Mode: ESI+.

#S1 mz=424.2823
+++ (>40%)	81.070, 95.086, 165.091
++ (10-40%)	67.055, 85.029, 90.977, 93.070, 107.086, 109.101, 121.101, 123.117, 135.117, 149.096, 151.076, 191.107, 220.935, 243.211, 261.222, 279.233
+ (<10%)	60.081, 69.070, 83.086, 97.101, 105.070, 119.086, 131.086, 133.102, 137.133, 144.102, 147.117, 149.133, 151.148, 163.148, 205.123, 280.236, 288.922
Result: Small ions: 163.148 C12H19+, 151.148 C11H19+, 151.076 C9H11O2+, 149.133 C11H17+, 149.096 C10H13O+, 147.117 C11H15+, 144.102 C7H14NO2+, 137.133 C10H17+, 135.117 C10H15+, 133.102 C10H13+, 131.086 C10H11+, 123.117 C9H15+, 121.101 C9H13+, 119.086 C9H11+, 109.101 C8H13+, 107.086 C8H11+, 105.070 C8H9+, 97.101 C7H13+, 95.086 C7H11+, 93.070 C7H9+, 85.029 C4H5O2+, 83.086 C6H11+, 81.070 C6H9+, 69.070 C5H9+, 67.055 C5H7+, 60.081 C3H10N+. Commonly read as 85.029 (the acylcarnitine marker), though other structures fit. Candidate ion formulas, none certain: C20H43NO6P+ 0.44. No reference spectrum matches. Elutes at 319 s.

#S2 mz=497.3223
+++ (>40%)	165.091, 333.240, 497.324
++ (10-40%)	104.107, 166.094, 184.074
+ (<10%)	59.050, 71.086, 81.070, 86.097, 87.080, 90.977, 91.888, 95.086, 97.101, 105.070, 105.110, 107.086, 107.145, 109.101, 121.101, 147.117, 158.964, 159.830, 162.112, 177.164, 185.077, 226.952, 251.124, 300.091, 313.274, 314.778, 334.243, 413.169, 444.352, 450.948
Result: Small ions: 147.117 C11H15+, 121.101 C9H13+, 109.101 C8H13+, 107.086 C8H11+, 105.070 C8H9+, 104.107 C5H14NO+, 97.101 C7H13+, 95.086 C7H11+, 87.080 C5H11O+, 86.097 C5H12N+, 81.070 C6H9+, 59.050 C3H7O+. Commonly read as 104.107 (choline), though other structures fit. Formula: undetermined. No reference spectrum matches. Elutes at 317 s.

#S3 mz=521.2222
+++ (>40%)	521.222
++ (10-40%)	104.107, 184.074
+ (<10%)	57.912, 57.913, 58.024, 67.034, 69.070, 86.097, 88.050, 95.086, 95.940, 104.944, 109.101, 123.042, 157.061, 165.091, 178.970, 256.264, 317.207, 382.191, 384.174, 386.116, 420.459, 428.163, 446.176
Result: Small ions: 157.061 C6H9N2O3+, 109.101 C8H13+, 104.107 C5H14NO+, 95.086 C7H11+, 86.097 C5H12N+, 69.070 C5H9+. Commonly read as 104.107 (choline), though other structures fit. Formula: undetermined. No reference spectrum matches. Elutes at 324 s.

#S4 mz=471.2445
+++ (>40%)	292.150 [C20H19FN+ (C10H13NO2 lost)], 352.207
++ (10-40%)	250.103 [C17H13FN+], 353.211, 378.187
+ (<10%)	60.017, 60.078, 64.978, 69.070, 81.070 [C6H9+], 91.889, 95.086 [C7H11+], 109.101 [C8H13+], 121.101 [C9H13+], 135.117, 151.076 [C9H11O2+], 159.117, 176.975, 200.953, 203.107 [C13H15O2+], 207.209, 238.104, 251.106, 291.141, 293.153, 294.164, 310.160, 334.197 [C23H25FN+ (C7H7NO2 lost)]
Result: Tentatively CC(O)CCn1c(-c2ccc(F)cc2)c(-c2ccccc2)c(C(=O)Nc2ccccc2)c1C(C)C (C30H31FN2O2, [M+H]+). Confidence 0.62. Elutes at 328 s.
Ranked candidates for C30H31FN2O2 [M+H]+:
- CC(O)CCn1c(-c2ccc(F)cc2)c(-c2ccccc2)c(C(=O)Nc2ccccc2)c1C(C)C, p=0.62
- none of these, p=0.38

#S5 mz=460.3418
+++ (>40%)	151.076 [C9H11O2+], 165.091 [C10H13O2+]
++ (10-40%)	81.070 [C6H9+], 95.086 [C7H11+], 109.102 [C8H13+], 119.086 [C9H11+], 149.097 [C10H13O+], 191.107 [C12H15O2+], 205.123 [C13H17O2+]
+ (<10%)	67.055 [C5H7+], 68.937, 69.070 [C5H9+], 83.086, 93.070 [C7H9+], 97.101, 105.070 [C8H9+], 107.086 [C8H11+], 121.102 [C9H13+], 123.117 [C9H15+], 133.102 [C10H13+], 135.081 [C9H11O+], 145.102 [C11H13+], 147.117 [C11H15+], 149.133 [C11H17+], 152.079, 159.117 [C12H15+], 161.133 [C12H17+], 163.112, 166.095, 175.112 [C12H15O+], 177.092, 187.149 [C14H19+], 189.128 [C13H17O+], 192.111, 201.164 [C15H21+], 425.342
Result: [M+NH4]+ of C28H42O4; a weak lead is COc1cc(C)c2c(c1)CCC(C)(CCC=C(C)CCC=C(C)CCCC(C)C(=O)O)O2 or something close to it. Confidence 0.51. Elutes at 329 s.

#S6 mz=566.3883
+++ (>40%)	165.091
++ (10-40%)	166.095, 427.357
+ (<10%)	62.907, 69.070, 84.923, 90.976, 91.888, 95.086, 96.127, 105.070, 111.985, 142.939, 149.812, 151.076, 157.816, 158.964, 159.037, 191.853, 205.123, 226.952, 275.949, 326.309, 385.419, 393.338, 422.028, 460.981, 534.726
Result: Small ions: 105.070 C8H9+, 69.070 C5H9+. Formula: undetermined. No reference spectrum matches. Elutes at 329 s.

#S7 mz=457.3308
+++ (>40%)	165.091 [C10H13O2+]
++ (10-40%)	81.070 [C6H9+], 95.086 [C7H11+], 98.985, 109.102 [C8H13+], 121.102 [C9H13+], 123.117 [C9H15+], 149.097 [C10H13O+], 205.123 [C13H17O2+], 235.134 [C14H19O3+]
+ (<10%)	69.070 [C5H9+], 71.086 [C5H11+], 83.086 [C6H11+], 90.977, 91.888, 93.070 [C7H9+], 97.065 [C6H9O+], 105.105, 107.086 [C8H11+], 111.081 [C7H11O+], 115.076 [C6H11O2+], 119.086 [C9H11+], 130.852, 133.102 [C10H13+], 135.117 [C10H15+], 147.117 [C11H15+], 153.128 [C10H17O+], 163.149 [C12H19+], 166.095, 173.021, 189.164 [C14H21+], 193.160 [C13H21O+], 201.165 [C15H21+], 215.179 [C16H23+], 393.281, 404.049
Result: Ion C29H45O4+, likely [M+H]+ of C29H44O4; structure open. Likely class: Prenol lipids. Confidence 0.80. Elutes at 319 s.
Ranked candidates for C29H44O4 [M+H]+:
- CC(=CCCC(C)=CCCC1(C)CCc2c(C)c(O)c(C)c(C)c2O1)CCC=C(CO)CO, p=0.39
- none of these, p=0.61

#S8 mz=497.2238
+++ (>40%)	165.091 [C10H13O2+], 378.187
++ (10-40%)	104.107 [C5H14NO+], 166.095, 184.074, 238.103 [C16H13FN+], 250.103 [C17H13FN+], 276.118 [C19H15FN+], 333.241, 336.140, 344.108 [C22H15FNO2+ (C9H15NO lost)], 360.176, 379.190, 404.166
+ (<10%)	59.050, 81.070 [C6H9+], 86.097 [C5H12N+], 90.977, 95.086 [C7H11+], 99.044 [C5H7O2+], 109.101 [C8H13+], 120.045 [C7H6NO+], 158.964, 226.952, 237.095, 239.106, 276.083 [C18H11FNO+], 279.142, 280.149, 290.134 [C20H17FN+], 318.129, 337.143, 345.112, 378.162, 405.170, 497.224 [C31H30FN2O3+ (precursor)]
Result: Ion formula probably C31H30FN2O3+. Another ion of the same compound would help confirm this. Confidence 0.82. Elutes at 320 s.
